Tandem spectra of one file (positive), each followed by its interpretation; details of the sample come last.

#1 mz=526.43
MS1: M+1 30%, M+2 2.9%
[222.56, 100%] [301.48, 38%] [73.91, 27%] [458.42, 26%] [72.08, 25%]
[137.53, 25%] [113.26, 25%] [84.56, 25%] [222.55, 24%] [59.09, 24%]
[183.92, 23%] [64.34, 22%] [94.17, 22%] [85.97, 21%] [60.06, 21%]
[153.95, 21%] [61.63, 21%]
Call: Composition C27H60NO8+; not identified further. This scan alone may not settle the call. RT 2.9 min. Collision energy 30.

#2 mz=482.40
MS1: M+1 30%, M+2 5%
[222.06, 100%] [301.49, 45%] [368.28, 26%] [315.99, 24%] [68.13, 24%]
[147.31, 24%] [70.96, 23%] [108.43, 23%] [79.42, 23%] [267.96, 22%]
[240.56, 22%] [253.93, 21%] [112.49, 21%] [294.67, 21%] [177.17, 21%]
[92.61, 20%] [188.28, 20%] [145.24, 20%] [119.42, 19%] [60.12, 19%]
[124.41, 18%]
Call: Composition C25H56NO7+; not identified further. This scan alone may not settle the call. RT 2.9 min. Collision energy 30.

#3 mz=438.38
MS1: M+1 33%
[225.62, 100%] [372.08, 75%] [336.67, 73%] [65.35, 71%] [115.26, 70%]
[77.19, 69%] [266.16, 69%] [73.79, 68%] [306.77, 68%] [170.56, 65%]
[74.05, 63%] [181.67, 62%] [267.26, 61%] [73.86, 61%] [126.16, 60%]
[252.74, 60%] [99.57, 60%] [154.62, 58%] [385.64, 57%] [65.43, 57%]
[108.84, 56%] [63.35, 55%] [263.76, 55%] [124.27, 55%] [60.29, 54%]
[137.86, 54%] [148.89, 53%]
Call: Composition C23H52NO6+; not identified further. This scan alone may not settle the call. RT 2.9 min. Collision energy 30.

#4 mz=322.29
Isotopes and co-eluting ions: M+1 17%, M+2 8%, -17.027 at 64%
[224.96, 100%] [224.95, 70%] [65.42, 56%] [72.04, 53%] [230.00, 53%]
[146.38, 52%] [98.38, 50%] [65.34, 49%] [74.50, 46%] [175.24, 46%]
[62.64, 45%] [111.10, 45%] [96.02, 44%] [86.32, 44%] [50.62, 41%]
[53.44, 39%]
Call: Ion formula probably C17H40NO4+. Another ion of the same compound would help confirm this. RT 3.0 min. Collision energy 30.

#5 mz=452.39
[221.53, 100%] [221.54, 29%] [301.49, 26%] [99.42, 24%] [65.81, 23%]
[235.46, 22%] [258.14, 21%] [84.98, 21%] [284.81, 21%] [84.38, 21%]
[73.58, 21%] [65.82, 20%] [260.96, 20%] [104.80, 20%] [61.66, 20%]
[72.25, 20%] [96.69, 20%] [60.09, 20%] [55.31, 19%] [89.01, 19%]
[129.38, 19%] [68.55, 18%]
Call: Composition C24H54NO6+; not identified further. This scan alone may not settle the call. The spectrum may be mixed. RT 2.9 min. Collision energy 30.

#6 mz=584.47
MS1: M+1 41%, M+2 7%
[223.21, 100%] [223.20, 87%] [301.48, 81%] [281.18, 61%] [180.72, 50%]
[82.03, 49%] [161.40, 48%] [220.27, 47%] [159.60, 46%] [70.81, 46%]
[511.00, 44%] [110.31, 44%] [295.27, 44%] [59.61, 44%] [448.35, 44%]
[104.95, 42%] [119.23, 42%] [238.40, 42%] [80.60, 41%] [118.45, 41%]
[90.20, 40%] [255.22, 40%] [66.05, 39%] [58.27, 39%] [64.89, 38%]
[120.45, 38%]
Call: Composition C30H66NO9+; not identified further. This scan alone may not settle the call. RT 2.9 min. Collision energy 30.

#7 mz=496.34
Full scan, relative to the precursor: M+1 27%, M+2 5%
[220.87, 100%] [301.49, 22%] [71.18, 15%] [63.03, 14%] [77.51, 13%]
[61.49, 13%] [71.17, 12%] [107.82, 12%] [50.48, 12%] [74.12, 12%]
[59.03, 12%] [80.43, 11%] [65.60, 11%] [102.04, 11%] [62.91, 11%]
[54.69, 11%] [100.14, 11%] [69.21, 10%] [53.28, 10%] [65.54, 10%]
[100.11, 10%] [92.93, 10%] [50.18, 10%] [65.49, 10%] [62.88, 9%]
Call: Composition C24H51NO7P+; not identified further. This scan alone may not settle the call. RT 2.9 min. Collision energy 30.

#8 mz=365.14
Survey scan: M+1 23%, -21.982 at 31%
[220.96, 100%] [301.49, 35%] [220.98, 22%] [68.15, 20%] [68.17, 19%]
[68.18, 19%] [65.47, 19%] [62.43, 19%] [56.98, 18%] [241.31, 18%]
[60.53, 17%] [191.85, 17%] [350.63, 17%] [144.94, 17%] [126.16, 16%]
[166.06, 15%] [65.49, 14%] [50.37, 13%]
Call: Ion formula probably C20H22NaO5+. Another ion of the same compound would help confirm this. RT 2.9 min. Collision energy 30.

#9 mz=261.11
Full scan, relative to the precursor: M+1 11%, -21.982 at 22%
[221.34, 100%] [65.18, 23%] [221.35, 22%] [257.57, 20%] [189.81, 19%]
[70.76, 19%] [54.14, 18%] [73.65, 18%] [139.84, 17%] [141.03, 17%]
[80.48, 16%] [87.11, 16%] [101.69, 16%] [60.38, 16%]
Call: Composition C13H18NaO4+; not identified further. Another ion of the same compound would help confirm this. RT 2.9 min. Collision energy 30.

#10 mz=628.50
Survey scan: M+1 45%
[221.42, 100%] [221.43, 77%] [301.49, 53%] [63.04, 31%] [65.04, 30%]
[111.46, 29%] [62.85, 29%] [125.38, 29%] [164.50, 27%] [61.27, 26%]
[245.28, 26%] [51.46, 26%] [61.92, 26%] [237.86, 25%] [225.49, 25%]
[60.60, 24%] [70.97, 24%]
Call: Composition C32H70NO10+; not identified further. This scan alone may not settle the call. RT 2.9 min. Collision energy 30.

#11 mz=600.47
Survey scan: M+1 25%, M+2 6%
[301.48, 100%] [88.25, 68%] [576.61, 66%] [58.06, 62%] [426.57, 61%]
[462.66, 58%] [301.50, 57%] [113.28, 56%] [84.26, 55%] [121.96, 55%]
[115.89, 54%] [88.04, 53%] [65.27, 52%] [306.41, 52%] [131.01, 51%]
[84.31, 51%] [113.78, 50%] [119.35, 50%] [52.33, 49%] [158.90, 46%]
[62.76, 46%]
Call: Composition C30H66NO10+; not identified further. This scan alone may not settle the call. RT 2.9 min. Collision energy 30.

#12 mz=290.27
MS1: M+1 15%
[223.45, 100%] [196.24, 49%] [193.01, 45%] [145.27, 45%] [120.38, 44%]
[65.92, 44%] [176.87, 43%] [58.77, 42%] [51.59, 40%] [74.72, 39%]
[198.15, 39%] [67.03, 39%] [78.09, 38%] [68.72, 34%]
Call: Ion formula probably C16H36NO3+. This scan alone may not settle the call. RT 2.9 min. Collision energy 30.

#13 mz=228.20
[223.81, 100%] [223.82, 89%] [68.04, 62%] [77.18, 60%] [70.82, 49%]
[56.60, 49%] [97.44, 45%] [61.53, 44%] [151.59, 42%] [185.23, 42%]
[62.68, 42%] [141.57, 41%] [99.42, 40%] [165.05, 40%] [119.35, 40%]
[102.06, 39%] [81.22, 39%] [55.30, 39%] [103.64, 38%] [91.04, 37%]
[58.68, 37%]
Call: Composition C13H26NO2+; not identified further. This scan alone may not settle the call. The spectrum may be mixed. RT 2.9 min. Collision energy 30.

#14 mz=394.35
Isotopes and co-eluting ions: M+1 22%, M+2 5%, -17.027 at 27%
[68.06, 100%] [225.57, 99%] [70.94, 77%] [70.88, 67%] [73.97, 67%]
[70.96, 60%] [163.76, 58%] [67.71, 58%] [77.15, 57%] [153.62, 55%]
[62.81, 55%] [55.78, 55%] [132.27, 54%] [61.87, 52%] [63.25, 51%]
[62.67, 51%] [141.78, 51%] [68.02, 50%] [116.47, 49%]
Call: Composition C21H48NO5+; not identified further. This scan alone may not settle the call. RT 2.9 min. Collision energy 30.

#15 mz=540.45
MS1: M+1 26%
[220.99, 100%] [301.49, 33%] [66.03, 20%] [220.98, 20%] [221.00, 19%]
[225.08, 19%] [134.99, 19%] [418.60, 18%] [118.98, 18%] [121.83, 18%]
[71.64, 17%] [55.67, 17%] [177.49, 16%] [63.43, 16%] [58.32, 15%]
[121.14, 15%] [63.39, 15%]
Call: Composition C28H62NO8+; not identified further. This scan alone may not settle the call. RT 2.9 min. Collision energy 30.

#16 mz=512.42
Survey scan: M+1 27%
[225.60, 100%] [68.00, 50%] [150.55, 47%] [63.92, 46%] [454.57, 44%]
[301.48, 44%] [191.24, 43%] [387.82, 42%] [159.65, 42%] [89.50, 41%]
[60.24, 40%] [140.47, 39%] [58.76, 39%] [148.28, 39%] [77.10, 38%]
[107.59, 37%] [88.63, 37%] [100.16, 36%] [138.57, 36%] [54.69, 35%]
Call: Composition C26H58NO8+; not identified further. This scan alone may not settle the call. RT 3.0 min. Collision energy 30.

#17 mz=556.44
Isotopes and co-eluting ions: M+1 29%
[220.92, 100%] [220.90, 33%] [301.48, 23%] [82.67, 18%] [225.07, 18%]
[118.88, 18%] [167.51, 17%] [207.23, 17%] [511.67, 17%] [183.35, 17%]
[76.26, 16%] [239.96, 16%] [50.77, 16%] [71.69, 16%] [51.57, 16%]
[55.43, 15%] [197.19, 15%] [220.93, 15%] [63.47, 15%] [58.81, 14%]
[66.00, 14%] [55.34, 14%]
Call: Composition C28H62NO9+; not identified further. This scan alone may not settle the call. RT 2.9 min. Collision energy 30.

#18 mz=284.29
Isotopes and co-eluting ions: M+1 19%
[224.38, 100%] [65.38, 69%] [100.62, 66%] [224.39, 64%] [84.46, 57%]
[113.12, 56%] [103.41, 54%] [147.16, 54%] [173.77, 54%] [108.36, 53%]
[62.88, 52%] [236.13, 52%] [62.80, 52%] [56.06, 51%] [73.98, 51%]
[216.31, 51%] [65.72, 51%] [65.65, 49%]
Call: Ion formula probably C18H38NO+. Another ion of the same compound would help confirm this. RT 2.9 min. Collision energy 30.

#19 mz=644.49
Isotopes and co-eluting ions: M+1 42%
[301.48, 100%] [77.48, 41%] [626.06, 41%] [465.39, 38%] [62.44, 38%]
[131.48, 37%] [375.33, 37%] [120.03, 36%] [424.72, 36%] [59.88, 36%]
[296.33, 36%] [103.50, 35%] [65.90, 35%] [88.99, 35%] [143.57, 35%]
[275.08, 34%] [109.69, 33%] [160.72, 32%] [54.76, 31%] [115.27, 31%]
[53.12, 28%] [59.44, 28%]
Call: Ion formula probably C32H70NO11+. This scan alone may not settle the call. RT 2.9 min. Collision energy 30.

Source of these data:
Acquired on: Thermo Q Exactive HF-X Orbitrap
Study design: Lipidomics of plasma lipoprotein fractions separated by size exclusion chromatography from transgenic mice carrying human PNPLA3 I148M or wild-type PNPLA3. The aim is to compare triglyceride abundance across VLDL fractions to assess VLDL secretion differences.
Run details: run type: pooled QC; method: reversed phase C30, polarity switching; sec fraction: QC Pool; sample source: Plasma VLDL Fraction; chromatography: Reversed phase; Thermo Accucore C30 (150 x 2.1 mm, 2.6 µm)
Study: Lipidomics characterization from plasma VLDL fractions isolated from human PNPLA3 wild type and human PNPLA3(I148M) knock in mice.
